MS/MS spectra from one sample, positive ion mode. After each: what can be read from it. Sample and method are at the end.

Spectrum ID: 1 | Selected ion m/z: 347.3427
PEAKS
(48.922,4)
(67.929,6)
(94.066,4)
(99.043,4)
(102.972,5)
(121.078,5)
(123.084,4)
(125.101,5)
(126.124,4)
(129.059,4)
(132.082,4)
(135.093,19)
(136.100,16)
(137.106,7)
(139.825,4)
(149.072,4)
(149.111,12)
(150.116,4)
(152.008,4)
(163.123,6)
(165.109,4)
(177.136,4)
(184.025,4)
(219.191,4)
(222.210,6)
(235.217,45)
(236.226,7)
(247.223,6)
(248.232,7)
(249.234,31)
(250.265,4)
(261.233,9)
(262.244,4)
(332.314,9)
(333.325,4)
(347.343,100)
Best ion formula, uncertain: C23H43N2+. Retention 604 s.
Fragment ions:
- 94.066 C6H8N+
- 132.082 C9H10N+
- 135.093 C8H11N2+
- 137.106 C8H13N2+
- 163.123 C10H15N2+
- 235.217 C15H27N2+
- 249.234 C16H29N2+
- 261.233 C17H29N2+
- 333.325 C22H41N2+
- 347.343 precursor

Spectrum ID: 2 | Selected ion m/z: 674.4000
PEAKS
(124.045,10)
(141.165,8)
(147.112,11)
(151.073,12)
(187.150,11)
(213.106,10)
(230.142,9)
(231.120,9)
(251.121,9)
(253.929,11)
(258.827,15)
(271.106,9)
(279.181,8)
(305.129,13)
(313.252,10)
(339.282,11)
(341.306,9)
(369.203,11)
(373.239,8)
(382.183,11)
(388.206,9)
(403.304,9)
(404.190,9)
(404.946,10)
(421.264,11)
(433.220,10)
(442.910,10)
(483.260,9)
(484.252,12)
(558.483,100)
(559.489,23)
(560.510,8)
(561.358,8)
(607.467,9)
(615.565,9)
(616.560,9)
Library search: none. No formula scored well. Fragments with one fitting formula: 147.112 C6H15N2O2+, 141.165 C10H21+. Retention 636 s.

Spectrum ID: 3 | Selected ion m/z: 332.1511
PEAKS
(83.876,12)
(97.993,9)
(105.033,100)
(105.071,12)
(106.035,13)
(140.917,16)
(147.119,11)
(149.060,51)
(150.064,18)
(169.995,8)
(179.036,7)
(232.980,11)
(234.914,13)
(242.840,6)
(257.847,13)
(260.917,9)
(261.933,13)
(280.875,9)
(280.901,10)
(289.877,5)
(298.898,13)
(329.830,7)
Likely Diethylene glycol dibenzoate, O=C(OCCOCCOC(=O)c1ccccc1)c1ccccc1 (C18H18O5, [M+NH4]+). This scan alone may not settle the call. Retention 822 s.
Fragment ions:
- 105.033 C7H5O+ benzoyl
- 105.071 C8H9+
- 149.060 C9H9O2+
Ranked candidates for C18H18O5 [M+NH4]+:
- Diethylene glycol dibenzoate, O=C(OCCOCCOC(=O)c1ccccc1)c1ccccc1, p=89%
- other, p=11%

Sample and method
Organism or sample type: Porites
MS platform: maXis
Study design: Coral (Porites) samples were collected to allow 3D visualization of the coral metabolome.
Material: coral tissue
Title: 3D Coral Metabolomics
Keywords: coral
Repository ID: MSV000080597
